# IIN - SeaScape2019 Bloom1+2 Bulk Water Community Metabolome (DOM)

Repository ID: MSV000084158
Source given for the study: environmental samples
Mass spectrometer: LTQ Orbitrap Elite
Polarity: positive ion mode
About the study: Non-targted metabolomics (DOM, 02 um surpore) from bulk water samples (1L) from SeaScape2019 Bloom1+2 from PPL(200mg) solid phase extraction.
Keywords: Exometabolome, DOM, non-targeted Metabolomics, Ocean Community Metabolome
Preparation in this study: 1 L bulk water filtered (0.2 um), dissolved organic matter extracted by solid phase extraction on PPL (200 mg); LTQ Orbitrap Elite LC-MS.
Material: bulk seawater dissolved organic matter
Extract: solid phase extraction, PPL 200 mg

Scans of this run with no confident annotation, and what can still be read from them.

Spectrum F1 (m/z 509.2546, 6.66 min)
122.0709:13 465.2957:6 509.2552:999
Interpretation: Ion formula C21H42NaO12+; adduct and structure open. Another ion of the same compound would help confirm this.

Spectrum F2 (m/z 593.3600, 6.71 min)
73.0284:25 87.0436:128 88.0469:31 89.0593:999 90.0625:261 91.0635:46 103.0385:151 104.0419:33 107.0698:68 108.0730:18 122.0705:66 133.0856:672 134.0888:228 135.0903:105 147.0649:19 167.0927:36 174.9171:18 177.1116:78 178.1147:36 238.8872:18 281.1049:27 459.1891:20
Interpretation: Fragments with one fitting formula: 133.0856 C6H13O3+, 122.0705 C6H8N3+, 107.0698 C4H11O3+, 103.0385 C4H7O3+, 89.0593 C4H9O2+, 87.0436 C4H7O2+. Possible markers: 133.0856 (polyethylene glycol unit), 89.0593 (polyethylene glycol unit).

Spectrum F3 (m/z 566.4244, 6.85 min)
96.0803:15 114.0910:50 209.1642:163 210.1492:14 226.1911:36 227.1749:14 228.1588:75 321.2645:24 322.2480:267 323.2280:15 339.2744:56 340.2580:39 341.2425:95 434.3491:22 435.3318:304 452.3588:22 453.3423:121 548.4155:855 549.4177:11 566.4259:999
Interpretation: [M+H]+ of C30H55N5O5; best candidate, uncertain: O=C1CCCCCNC(=O)CCCCCNC(=O)CCCCCNC(=O)CCCCCNC(=O)CCCCCN1.
Peak formulas, by exact mass: 114.0910: C6H12NO+; 209.1642: C12H21N2O+; 226.1911: C12H24N3O+; 228.1588: C12H22NO3+; 322.2480: C18H32N3O2+; 339.2744: C18H35N4O2+; 340.2580: C18H34N3O3+; 341.2425: C18H33N2O4+; 435.3318: C24H43N4O3+ (loss of C6H13NO2); 453.3423: C24H45N4O4+ (loss of C6H11NO); 548.4155: C30H54N5O4+ (loss of H2O); 566.4259: C30H56N5O5+ (precursor)
Ranked candidates for C30H55N5O5 [M+H]+: O=C1CCCCCNC(=O)CCCCCNC(=O)CCCCCNC(=O)CCCCCNC(=O)CCCCCN1: 57%; none of these: 43%
